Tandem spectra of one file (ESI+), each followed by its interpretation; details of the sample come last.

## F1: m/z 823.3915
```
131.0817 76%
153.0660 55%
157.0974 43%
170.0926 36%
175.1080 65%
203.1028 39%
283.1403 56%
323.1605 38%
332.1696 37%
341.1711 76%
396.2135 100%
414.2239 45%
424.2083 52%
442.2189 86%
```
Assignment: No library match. No formula scored well. Low-mass fragments fit 170.0926 C7H12N3O2+, 157.0974 C7H13N2O2+, 153.0660 C7H9N2O2+, 131.0817 C5H11N2O2+. Eluted at 3.8 min.

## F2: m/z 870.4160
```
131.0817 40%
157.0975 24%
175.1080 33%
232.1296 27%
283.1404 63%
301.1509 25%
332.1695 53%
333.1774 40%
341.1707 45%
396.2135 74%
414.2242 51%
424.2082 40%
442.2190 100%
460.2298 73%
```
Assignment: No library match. No formula scored well. Low-mass fragments fit 157.0975 C7H13N2O2+, 131.0817 C5H11N2O2+. Eluted at 4.1 min.

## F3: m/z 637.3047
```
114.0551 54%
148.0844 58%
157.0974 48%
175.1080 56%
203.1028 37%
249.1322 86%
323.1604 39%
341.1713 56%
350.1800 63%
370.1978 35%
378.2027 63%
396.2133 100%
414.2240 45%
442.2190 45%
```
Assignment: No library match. No formula scored well. Low-mass fragments fit 157.0974 C7H13N2O2+, 114.0551 C5H8NO2+. Eluted at 3.7 min.

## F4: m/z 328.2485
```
102.0551 65% C4H8NO2+
109.1014 5% C8H13+
120.0657 100% C4H10NO3+
121.1012 7% C9H13+
135.1173 5% C10H15+
191.1796 6% C14H23+
209.1899 6% C14H25O+
255.1208 4%
261.1437 6%
264.8739 5%
282.2802 18%
310.2383 16% C18H32NO3+
311.3063 15%
328.2485 30% C18H34NO4+ precursor
```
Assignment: A weak lead: FA 14:1 amide of threonine, C18H33NO4, [M+H]+. Estimated probability 0.63. Eluted at 6.5 min.

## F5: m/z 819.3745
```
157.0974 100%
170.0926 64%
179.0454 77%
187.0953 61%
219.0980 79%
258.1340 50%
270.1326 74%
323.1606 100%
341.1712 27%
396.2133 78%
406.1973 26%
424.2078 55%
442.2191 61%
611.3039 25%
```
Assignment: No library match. No formula scored well. Low-mass fragments fit 170.0926 C7H12N3O2+, 157.0974 C7H13N2O2+. Eluted at 4.0 min.

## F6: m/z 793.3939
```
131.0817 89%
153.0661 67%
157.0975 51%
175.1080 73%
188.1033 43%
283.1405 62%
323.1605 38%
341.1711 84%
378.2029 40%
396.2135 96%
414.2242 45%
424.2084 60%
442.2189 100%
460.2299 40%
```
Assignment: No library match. No formula scored well. Low-mass fragments fit 157.0975 C7H13N2O2+, 153.0661 C7H9N2O2+, 131.0817 C5H11N2O2+. Eluted at 3.8 min.

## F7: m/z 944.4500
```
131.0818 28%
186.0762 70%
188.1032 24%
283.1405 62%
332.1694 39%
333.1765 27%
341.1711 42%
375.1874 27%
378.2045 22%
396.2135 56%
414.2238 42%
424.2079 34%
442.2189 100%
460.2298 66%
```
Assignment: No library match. No formula scored well. Low-mass fragments fit 131.0818 C5H11N2O2+. Eluted at 3.7 min.

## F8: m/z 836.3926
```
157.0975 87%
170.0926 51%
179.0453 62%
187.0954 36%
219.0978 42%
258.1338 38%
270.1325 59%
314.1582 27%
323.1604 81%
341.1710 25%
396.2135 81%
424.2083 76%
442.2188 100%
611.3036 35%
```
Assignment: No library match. No formula scored well. Low-mass fragments fit 170.0926 C7H12N3O2+, 157.0975 C7H13N2O2+. Eluted at 4.1 min.

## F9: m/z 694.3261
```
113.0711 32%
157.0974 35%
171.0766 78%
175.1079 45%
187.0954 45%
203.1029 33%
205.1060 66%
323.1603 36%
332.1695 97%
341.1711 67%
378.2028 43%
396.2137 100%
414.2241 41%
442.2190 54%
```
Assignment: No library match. No formula scored well. Low-mass fragments fit 171.0766 C7H11N2O3+, 157.0974 C7H13N2O2+, 113.0711 C5H9N2O+. Eluted at 3.7 min.

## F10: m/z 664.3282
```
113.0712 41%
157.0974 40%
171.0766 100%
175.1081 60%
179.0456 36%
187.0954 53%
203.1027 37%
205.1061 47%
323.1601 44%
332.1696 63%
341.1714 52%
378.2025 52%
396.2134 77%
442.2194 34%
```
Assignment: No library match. Candidate ion formulas, none certain: C29H50N3O14+ (100% of fragment height). Low-mass fragments fit 171.0766 C7H11N2O3+, 157.0974 C7H13N2O2+, 113.0712 C5H9N2O+. Eluted at 3.7 min.

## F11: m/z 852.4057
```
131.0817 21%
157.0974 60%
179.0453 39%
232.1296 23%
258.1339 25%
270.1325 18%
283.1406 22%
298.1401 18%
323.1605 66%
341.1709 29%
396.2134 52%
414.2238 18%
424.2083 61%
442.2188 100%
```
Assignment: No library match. No formula scored well. Low-mass fragments fit 157.0974 C7H13N2O2+, 131.0817 C5H11N2O2+. Eluted at 4.1 min.

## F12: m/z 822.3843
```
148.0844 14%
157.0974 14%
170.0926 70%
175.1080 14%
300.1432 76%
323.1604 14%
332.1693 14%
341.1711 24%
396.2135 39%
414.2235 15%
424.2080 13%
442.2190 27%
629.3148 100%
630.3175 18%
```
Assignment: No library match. No formula scored well. Low-mass fragments fit 170.0926 C7H12N3O2+, 157.0974 C7H13N2O2+. Eluted at 3.7 min.

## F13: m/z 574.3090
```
115.0867 100% C5H11N2O+
157.0974 25% C7H13N2O2+
175.1079 35% C7H15N2O3+
179.0453 23% C8H7N2O3+
185.0923 14% C8H13N2O3+
198.1238 27% C9H16N3O2+
216.1346 35% C9H18N3O3+
252.0983 20% C11H14N3O4+
281.1612 16% C13H21N4O3+
323.1604 28% C16H23N2O5+
341.1713 32% C16H25N2O6+
352.1872 16% C17H26N3O5+
378.2027 30% C19H28N3O5+
396.2135 38% C19H30N3O6+
```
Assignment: C25H44N5O10+; most likely C25H43N5O10 as [M+H]+. No structure assigned. Estimated probability 0.87. Eluted at 3.7 min.

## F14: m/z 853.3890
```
131.0817 52% C5H11N2O2+
153.0660 31% C7H9N2O2+
157.0974 29% C7H13N2O2+
175.1079 46% C7H15N2O3+
283.1404 62% C12H19N4O4+
332.1695 43%
333.1772 35%
341.1711 59%
378.2025 29% C19H28N3O5+
396.2133 87%
414.2240 41%
424.2080 44%
442.2189 100%
460.2294 59%
```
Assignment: Ion formula probably C32H57N10O17+. Estimated probability 0.67. Eluted at 4.0 min.
Chance of each structure for C32H56N10O17 [M+H]+: Gramibactin B, CCCCCCCC(=O)NC(C(=O)NC(C(=O)NC(C(=O)NC(CCC[N+]([O-])=NO)C(=O)NCC(=O)NC(CCC[N+]([O-])=NO)C(=O)O)C(C)O)C(C)O)C(O)C(=O)O 0.16; not listed 0.84

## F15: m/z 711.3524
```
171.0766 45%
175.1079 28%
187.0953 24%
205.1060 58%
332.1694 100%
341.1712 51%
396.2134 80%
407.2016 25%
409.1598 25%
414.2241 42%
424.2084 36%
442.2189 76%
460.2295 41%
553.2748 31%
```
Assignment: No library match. No formula scored well. Low-mass fragments fit 171.0766 C7H11N2O3+. Eluted at 3.7 min.

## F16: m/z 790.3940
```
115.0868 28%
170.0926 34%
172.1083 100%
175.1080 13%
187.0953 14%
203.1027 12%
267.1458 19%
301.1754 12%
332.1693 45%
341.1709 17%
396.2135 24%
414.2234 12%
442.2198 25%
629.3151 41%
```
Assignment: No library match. No formula scored well. Low-mass fragments fit 172.1083 C7H14N3O2+, 170.0926 C7H12N3O2+, 115.0868 C5H11N2O+. Eluted at 3.7 min.

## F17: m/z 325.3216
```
296.2952 100% C19H38NO+
297.2986 12%
325.3219 15% C20H41N2O+ precursor
```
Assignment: Ion formula probably C20H41N2O+. Estimated probability 0.84. Eluted at 6.9 min.

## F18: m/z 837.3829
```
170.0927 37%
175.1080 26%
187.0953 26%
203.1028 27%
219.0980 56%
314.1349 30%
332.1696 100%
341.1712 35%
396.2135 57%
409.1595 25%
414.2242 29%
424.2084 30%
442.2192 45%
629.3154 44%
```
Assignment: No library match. No formula scored well. Low-mass fragments fit 170.0927 C7H12N3O2+. Eluted at 3.8 min.

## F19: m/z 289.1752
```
101.0599 17% C5H9O2+
111.0806 16% C7H11O+
113.0600 25% C6H9O2+
123.0806 21% C8H11O+
127.0753 24% C7H11O2+
167.1069 17% C10H15O2+
169.0862 100% C9H13O3+
185.1172 13% C10H17O3+
206.9146 16%
227.1281 41% C12H19O4+
249.1837 14%
255.1230 13%
273.1335 15%
289.1754 44% C13H25N2O5+ precursor
```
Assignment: Ion formula probably C13H25N2O5+. Estimated probability 0.72. Eluted at 7.4 min.

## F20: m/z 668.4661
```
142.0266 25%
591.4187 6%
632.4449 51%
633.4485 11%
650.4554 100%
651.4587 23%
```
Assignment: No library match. Candidate ion formulas, none certain: C39H62N3O6+ (93% of fragment height). Mass differences fit H2O to 650.4554, 2 H2O to 632.4449. Eluted at 8.3 min.

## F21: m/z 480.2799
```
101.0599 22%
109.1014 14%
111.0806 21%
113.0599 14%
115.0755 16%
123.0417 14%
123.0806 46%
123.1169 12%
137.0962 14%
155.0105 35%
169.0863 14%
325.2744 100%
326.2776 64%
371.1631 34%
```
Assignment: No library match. No formula scored well. Low-mass fragments fit 169.0863 C9H13O3+, 137.0962 C9H13O+, 123.1169 C9H15+, 123.0806 C8H11O+, 115.0755 C6H11O2+, 113.0599 C6H9O2+, 111.0806 C7H11O+, 109.1014 C8H13+, 101.0599 C5H9O2+. Eluted at 7.6 min.

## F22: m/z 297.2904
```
268.2639 100% C17H34NO+
269.2679 9%
297.2907 15% C18H37N2O+ precursor
```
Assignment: Ion formula probably C18H37N2O+. Estimated probability 0.77. Eluted at 6.1 min.

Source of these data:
Organism or sample type: Paraburkholderia sp. GV068
Instrument: Q Exactive
Method: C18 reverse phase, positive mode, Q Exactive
Material: culture supernatant
Strain: Paraburkholderia sp. GV068
Extract: methanol-water (1:1)
Medium: R2A
Title: Populus trees 153 microbial isolates
Tags: Populus tree, Plant-microbiome
